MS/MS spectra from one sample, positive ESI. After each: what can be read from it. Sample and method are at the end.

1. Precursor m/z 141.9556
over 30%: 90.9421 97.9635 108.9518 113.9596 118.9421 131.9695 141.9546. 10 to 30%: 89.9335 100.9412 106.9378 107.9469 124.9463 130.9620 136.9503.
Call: Likely inorganic or metal-containing ion. Estimated probability 0.80. Observed at 7.6 min.

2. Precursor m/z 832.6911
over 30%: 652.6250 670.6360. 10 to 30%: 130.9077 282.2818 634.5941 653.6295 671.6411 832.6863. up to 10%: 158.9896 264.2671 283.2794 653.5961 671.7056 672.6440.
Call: C47H94NO10+; most likely C47H93NO10 as [M+H]+. No structure assigned. Likely class: Sphingolipids. Estimated probability 0.74. Observed at 6.6 min.
Assigned peaks: m/z 264.2671 C18H34N+; m/z 652.6250 C41H82NO4+ (C6H12O6 lost); m/z 670.6360 C41H84NO5+ (C6H10O5 lost); m/z 832.6863 precursor

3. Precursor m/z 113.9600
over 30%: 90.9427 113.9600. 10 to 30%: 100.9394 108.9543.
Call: Likely inorganic or metal-containing ion. Estimated probability 0.80. Observed at 7.6 min.

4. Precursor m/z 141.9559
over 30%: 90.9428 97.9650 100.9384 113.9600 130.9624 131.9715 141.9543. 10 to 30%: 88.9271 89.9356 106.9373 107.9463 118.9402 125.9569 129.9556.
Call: Likely inorganic or metal-containing ion. Estimated probability 0.80. Observed at 7.6 min.

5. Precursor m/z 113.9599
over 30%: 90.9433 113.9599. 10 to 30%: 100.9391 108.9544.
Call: Likely inorganic or metal-containing ion. Estimated probability 0.80. Observed at 7.6 min.

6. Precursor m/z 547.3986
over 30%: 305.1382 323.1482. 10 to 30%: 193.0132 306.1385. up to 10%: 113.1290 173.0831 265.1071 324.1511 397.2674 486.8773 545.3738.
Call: Tentatively Tris(2-ethylhexyl)trimellitate, CCCCC(CC)COC(=O)c1ccc(C(=O)OCC(CC)CCCC)c(C(=O)OCC(CC)CCCC)c1 or a related isomer (C33H54O6, [M+H]+). A better scan would help confirm this. Estimated probability 0.52. Observed at 7.2 min.
Assigned peaks: m/z 193.0132 C9H5O5+; m/z 265.1071 C14H17O5+; m/z 305.1382 C17H21O5+; m/z 323.1482 C17H23O6+
Chance of each structure for C33H54O6 [M+H]+: Tris(2-ethylhexyl)trimellitate, CCCCC(CC)COC(=O)c1ccc(C(=O)OCC(CC)CCCC)c(C(=O)OCC(CC)CCCC)c1 (31%); tris(2-methylheptyl) benzene-1,2,4-tricarboxylate, CCCCCC(C)COC(=O)c1ccc(C(=O)OCC(C)CCCCC)c(C(=O)OCC(C)CCCCC)c1 (17%); trioctyl benzene-1,2,4-tricarboxylate, CCCCCCCCOC(=O)c1ccc(C(=O)OCCCCCCCC)c(C(=O)OCCCCCCCC)c1 (11%); CCCCCC(C)COC(=O)c1ccc(C(=O)OCCC(C)CCCC)c(C(=O)OCCCCC(C)CC)c1 (4%); not listed (37%)

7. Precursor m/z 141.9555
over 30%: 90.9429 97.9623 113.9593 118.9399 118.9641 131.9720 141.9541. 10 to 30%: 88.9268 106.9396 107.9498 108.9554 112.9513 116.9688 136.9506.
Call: Likely inorganic or metal-containing ion. Estimated probability 0.80. Observed at 7.5 min.

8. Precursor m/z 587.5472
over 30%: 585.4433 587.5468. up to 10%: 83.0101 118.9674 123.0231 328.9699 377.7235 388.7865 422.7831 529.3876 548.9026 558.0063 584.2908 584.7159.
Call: Ion formula C36H72N2NaO2+; adduct and structure open. Another ion of the same compound would help confirm this. Observed at 7.4 min.

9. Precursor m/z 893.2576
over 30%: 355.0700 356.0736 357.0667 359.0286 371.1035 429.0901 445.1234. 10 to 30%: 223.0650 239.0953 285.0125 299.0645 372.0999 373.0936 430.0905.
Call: Likely siloxane background ion. A better scan would help confirm this. Estimated probability 0.93. Observed at 6.8 min.

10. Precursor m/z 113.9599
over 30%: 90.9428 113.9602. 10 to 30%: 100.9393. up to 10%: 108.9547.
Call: Likely inorganic or metal-containing ion. Estimated probability 0.80. Observed at 7.6 min.

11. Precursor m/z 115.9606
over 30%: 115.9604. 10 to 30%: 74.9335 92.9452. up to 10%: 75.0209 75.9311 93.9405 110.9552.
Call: Likely inorganic or metal-containing ion. Estimated probability 0.80. Observed at 7.5 min.

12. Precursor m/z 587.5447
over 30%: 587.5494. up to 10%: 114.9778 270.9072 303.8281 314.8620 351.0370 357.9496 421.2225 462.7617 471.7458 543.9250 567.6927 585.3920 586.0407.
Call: Ion formula C36H72N2NaO2+; adduct and structure open. Another ion of the same compound would help confirm this. Observed at 7.4 min.

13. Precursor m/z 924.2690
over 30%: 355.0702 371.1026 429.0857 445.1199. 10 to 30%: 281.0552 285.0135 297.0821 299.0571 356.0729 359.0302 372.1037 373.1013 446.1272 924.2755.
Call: Likely siloxane background ion. A better scan would help confirm this. Estimated probability 0.93. Observed at 7.3 min.

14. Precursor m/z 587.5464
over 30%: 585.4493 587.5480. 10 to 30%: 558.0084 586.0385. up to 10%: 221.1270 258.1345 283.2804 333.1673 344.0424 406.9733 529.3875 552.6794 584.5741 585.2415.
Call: Ion formula C36H72N2NaO2+; adduct and structure open. Another ion of the same compound would help confirm this. Observed at 7.4 min.

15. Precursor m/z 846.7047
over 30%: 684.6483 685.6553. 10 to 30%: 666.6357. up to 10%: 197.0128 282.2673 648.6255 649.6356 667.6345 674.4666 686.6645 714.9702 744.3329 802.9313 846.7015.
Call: Probably HexCer 42:0;O4, C48H95NO10, as [M+H]+. Estimated probability 0.74. Observed at 7.2 min.
Assigned peaks: m/z 648.6255 C42H82NO3+ (C6H14O7 lost); m/z 666.6357 C42H84NO4+ (C6H12O6 lost); m/z 667.6345 C46H83O2+ (C2H13NO8 lost); m/z 684.6483 C42H86NO5+ (C6H10O5 lost); m/z 686.6645 C42H88NO5+ (C6H8O5 lost); m/z 846.7015 precursor

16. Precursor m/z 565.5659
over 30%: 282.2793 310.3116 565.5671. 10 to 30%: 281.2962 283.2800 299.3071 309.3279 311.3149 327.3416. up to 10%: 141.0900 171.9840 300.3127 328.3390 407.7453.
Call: [M+H]+ of C36H72N2O2; probably N-[2-(hexadecanoylamino)ethyl]octadecanamide, CCCCCCCCCCCCCCCCCC(=O)NCCNC(=O)CCCCCCCCCCCCCCC or a near isomer. Likely class: Fatty Acyls. Estimated probability 0.75. Observed at 7.3 min.
Assigned peaks: m/z 141.0900 C8H13O2+; m/z 281.2962 C18H37N2+; m/z 282.2793 C18H36NO+; m/z 299.3071 C18H39N2O+; m/z 309.3279 C20H41N2+; m/z 310.3116 C20H40NO+; m/z 565.5671 precursor
Chance of each structure for C36H72N2O2 [M+H]+: N-[2-(hexadecanoylamino)ethyl]octadecanamide, CCCCCCCCCCCCCCCCCC(=O)NCCNC(=O)CCCCCCCCCCCCCCC (75%); not listed (25%)

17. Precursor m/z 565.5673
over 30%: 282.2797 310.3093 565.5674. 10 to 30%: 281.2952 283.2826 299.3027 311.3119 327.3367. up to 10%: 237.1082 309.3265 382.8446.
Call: [M+H]+ of C36H72N2O2; probably N-[2-(hexadecanoylamino)ethyl]octadecanamide, CCCCCCCCCCCCCCCCCC(=O)NCCNC(=O)CCCCCCCCCCCCCCC or a near isomer. Estimated probability 0.71. Observed at 7.4 min.
Assigned peaks: m/z 281.2952 C18H37N2+; m/z 282.2797 C18H36NO+; m/z 299.3027 C18H39N2O+; m/z 309.3265 C20H41N2+; m/z 310.3093 C20H40NO+; m/z 327.3367 C20H43N2O+; m/z 565.5674 precursor
Chance of each structure for C36H72N2O2 [M+H]+: N-[2-(hexadecanoylamino)ethyl]octadecanamide, CCCCCCCCCCCCCCCCCC(=O)NCCNC(=O)CCCCCCCCCCCCCCC (71%); not listed (29%)

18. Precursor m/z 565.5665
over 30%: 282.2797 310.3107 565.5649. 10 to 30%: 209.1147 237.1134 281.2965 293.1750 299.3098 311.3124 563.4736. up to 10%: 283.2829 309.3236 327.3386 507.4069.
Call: [M+H]+ of C36H72N2O2; probably N-[2-(hexadecanoylamino)ethyl]octadecanamide, CCCCCCCCCCCCCCCCCC(=O)NCCNC(=O)CCCCCCCCCCCCCCC or a near isomer. Likely class: Fatty Acyls. Estimated probability 0.77. Observed at 7.4 min.
Assigned peaks: m/z 281.2965 C18H37N2+; m/z 282.2797 C18H36NO+; m/z 309.3236 C20H41N2+; m/z 310.3107 C20H40NO+; m/z 327.3386 C20H43N2O+; m/z 565.5649 precursor
Chance of each structure for C36H72N2O2 [M+H]+: N-[2-(hexadecanoylamino)ethyl]octadecanamide, CCCCCCCCCCCCCCCCCC(=O)NCCNC(=O)CCCCCCCCCCCCCCC (77%); not listed (23%)

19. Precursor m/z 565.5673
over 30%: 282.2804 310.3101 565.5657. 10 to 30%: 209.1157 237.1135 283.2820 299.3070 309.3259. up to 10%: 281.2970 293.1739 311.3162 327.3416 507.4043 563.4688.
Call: [M+H]+ of C36H72N2O2; probably N-[2-(hexadecanoylamino)ethyl]octadecanamide, CCCCCCCCCCCCCCCCCC(=O)NCCNC(=O)CCCCCCCCCCCCCCC or a near isomer. Estimated probability 0.70. Observed at 7.4 min.
Assigned peaks: m/z 282.2804 C18H36NO+; m/z 299.3070 C18H39N2O+; m/z 309.3259 C20H41N2+; m/z 310.3101 C20H40NO+; m/z 565.5657 precursor
Chance of each structure for C36H72N2O2 [M+H]+: N-[2-(hexadecanoylamino)ethyl]octadecanamide, CCCCCCCCCCCCCCCCCC(=O)NCCNC(=O)CCCCCCCCCCCCCCC (70%); not listed (30%)

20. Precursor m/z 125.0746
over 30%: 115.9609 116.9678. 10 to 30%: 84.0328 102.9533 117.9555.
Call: Likely inorganic or metal-containing ion. A better scan would help confirm this. Estimated probability 0.78. Observed at 7.4 min.

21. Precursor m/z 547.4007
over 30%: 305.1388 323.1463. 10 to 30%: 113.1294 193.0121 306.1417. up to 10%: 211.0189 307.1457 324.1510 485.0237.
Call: C33H55O6+; most likely C33H54O6 as [M+H]+. No structure assigned. Likely class: Benzene and substituted derivatives. Estimated probability 0.94. Observed at 7.2 min.
Assigned peaks: m/z 193.0121 C9H5O5+; m/z 305.1388 C17H21O5+; m/z 323.1463 C17H23O6+
Chance of each structure for C33H54O6 [M+H]+: Tris(2-ethylhexyl)trimellitate, CCCCC(CC)COC(=O)c1ccc(C(=O)OCC(CC)CCCC)c(C(=O)OCC(CC)CCCC)c1 (30%); trioctyl benzene-1,2,4-tricarboxylate, CCCCCCCCOC(=O)c1ccc(C(=O)OCCCCCCCC)c(C(=O)OCCCCCCCC)c1 (14%); tris(6-methylheptyl) benzene-1,2,4-tricarboxylate, CC(C)CCCCCOC(=O)c1ccc(C(=O)OCCCCCC(C)C)c(C(=O)OCCCCCC(C)C)c1 (9%); trioctan-2-yl benzene-1,2,4-tricarboxylate, CCCCCCC(C)OC(=O)c1ccc(C(=O)OC(C)CCCCCC)c(C(=O)OC(C)CCCCCC)c1 (4%); not listed (43%)

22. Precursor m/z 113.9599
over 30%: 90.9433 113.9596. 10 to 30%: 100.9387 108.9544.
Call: Likely inorganic or metal-containing ion. Estimated probability 0.80. Observed at 7.6 min.

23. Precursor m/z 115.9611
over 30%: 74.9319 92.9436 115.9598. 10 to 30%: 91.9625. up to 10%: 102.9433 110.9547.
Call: Likely inorganic or metal-containing ion. Estimated probability 0.80. Observed at 7.4 min.

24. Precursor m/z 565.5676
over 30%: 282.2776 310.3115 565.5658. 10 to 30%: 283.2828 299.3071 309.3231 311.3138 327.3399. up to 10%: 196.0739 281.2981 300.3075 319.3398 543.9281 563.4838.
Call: [M+H]+ of C36H72N2O2; probably N-[2-(hexadecanoylamino)ethyl]octadecanamide, CCCCCCCCCCCCCCCCCC(=O)NCCNC(=O)CCCCCCCCCCCCCCC or a near isomer. Estimated probability 0.71. Observed at 7.3 min.
Assigned peaks: m/z 282.2776 C18H36NO+; m/z 299.3071 C18H39N2O+; m/z 309.3231 C20H41N2+; m/z 310.3115 C20H40NO+; m/z 565.5658 precursor
Chance of each structure for C36H72N2O2 [M+H]+: N-[2-(hexadecanoylamino)ethyl]octadecanamide, CCCCCCCCCCCCCCCCCC(=O)NCCNC(=O)CCCCCCCCCCCCCCC (71%); not listed (29%)

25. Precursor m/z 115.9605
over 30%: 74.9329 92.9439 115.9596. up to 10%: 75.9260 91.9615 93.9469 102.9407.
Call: Likely inorganic or metal-containing ion. Estimated probability 0.80. Observed at 7.5 min.

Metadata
Organism: Homo sapiens
Mass spectrometer: maXis
Material: urine
Clinical group: healthy
Title: DrugMetabolism
Keywords: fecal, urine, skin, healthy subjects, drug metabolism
